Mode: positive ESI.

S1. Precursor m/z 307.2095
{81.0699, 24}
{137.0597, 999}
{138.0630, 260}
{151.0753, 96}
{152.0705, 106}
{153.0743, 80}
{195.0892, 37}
No confident formula. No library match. Eluted at 10.0 min.

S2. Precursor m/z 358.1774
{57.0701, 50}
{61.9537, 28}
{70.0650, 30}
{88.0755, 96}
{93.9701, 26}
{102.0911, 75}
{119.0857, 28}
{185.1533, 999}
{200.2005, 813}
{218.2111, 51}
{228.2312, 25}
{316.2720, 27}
Tentative formulas, best first: C17H29NO5P+ 0.53; C18H29ClNO4+ 0.09. If right, neutral C17H28NO5P, [M+H]+. Assuming C17H29NO5P+: assigned ions: 200.2005 C12H26NO+, 185.1533 C11H21O2+, 102.0911 C5H12NO+, 88.0755 C4H10NO+, 57.0701 C4H9+. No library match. Eluted at 10.1 min.

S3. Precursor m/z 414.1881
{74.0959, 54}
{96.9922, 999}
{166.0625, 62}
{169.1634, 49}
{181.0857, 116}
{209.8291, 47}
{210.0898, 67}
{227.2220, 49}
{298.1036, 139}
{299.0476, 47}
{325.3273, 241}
No confident formula. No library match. Eluted at 10.6 min.

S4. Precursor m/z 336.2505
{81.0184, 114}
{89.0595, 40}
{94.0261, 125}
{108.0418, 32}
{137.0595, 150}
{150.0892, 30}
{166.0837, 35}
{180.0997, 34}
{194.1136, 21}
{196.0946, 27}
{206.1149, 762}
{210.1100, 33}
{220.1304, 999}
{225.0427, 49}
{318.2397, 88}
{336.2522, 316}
Tentative formulas, best first: C18H35NNaO3+ 0.10. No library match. Eluted at 10.6 min.

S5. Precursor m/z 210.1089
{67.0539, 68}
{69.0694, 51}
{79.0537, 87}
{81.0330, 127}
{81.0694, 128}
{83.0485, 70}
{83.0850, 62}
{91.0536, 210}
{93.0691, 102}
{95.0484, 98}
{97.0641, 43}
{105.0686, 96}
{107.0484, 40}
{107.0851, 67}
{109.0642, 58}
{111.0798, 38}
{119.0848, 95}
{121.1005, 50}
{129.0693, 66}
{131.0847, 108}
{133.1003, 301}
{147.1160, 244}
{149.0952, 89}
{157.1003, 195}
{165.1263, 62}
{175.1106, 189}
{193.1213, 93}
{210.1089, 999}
No confident formula. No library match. Eluted at 10.8 min.

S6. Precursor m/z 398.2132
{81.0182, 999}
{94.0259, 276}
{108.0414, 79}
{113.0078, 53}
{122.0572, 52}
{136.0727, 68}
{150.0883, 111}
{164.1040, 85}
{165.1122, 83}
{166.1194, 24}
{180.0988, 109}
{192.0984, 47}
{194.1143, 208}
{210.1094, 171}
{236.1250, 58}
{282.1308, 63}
Tentative formulas, best first: C15H32N3O9+ 0.10. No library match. Eluted at 10.9 min.

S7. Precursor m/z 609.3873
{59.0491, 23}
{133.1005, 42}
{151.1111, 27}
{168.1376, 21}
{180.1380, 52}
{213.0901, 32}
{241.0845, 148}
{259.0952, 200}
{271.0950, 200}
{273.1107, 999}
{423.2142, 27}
[M+H]+ of C36H52N2O6; a weak lead is COc1cc(CNC(=O)CCCCC=CC(C)C)cc(-c2cc(CNC(=O)CCCCC=CC(C)C)cc(OC)c2O)c1O or something close to it. Eluted at 10.9 min.
Peak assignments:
m/z 133.1005 C10H13+
m/z 180.1380 C11H18NO+
m/z 241.0845 C15H13O3+
m/z 259.0952 C15H15O4+
m/z 271.0950 C16H15O4+
m/z 273.1107 C16H17O4+
Possible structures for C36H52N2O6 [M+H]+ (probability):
0.33 COc1cc(CNC(=O)CCCCC=CC(C)C)cc(-c2cc(CNC(=O)CCCCC=CC(C)C)cc(OC)c2O)c1O
0.06 COc1c(O)ccc(CNC(=O)CCCCC=CC(C)C)c1-c1c(CNC(=O)CCCCC=CC(C)C)ccc(O)c1OC
0.06 COc1cc(CNC(=O)CCCCC=CC(C)C)cc(-c2c(CNC(=O)CCCCC=CC(C)C)ccc(O)c2OC)c1O
0.05 COc1cc(CNC(=O)CCCCC=CC(C)C)ccc1Oc1cc(CNC(=O)CCCCC=CC(C)C)cc(OC)c1O
0.50 not listed

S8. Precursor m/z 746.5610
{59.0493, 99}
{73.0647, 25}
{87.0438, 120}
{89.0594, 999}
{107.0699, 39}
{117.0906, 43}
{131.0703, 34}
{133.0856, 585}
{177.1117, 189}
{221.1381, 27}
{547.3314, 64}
Ion formula probably C37H80NO13+. Likely class: Organooxygen compounds. Eluted at 11.4 min.
Peak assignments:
m/z 59.0493 C3H7O+
m/z 87.0438 C4H7O2+
m/z 89.0594 C4H9O2+
m/z 117.0906 C6H13O2+
m/z 133.0856 C6H13O3+
m/z 177.1117 C8H17O4+
m/z 547.3314 C24H51O13+ (C13H29N lost)
Possible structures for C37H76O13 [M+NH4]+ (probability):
0.16 CCCCCCCCCCCCCOCCOCCOCCOCCOCCOCCOCCOCCOCCOCCOCCOCCO
0.06 CCCCCCCCCCCC(C)OCCOCCOCCOCCOCCOCCOCCOCCOCCOCCOCCOCCO (in silico)
0.78 not listed

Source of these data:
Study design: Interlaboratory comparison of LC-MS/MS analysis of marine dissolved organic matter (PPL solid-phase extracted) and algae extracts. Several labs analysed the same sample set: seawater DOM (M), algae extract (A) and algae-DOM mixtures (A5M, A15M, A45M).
Method: laboratory 16
Run type: pooled QC
Project: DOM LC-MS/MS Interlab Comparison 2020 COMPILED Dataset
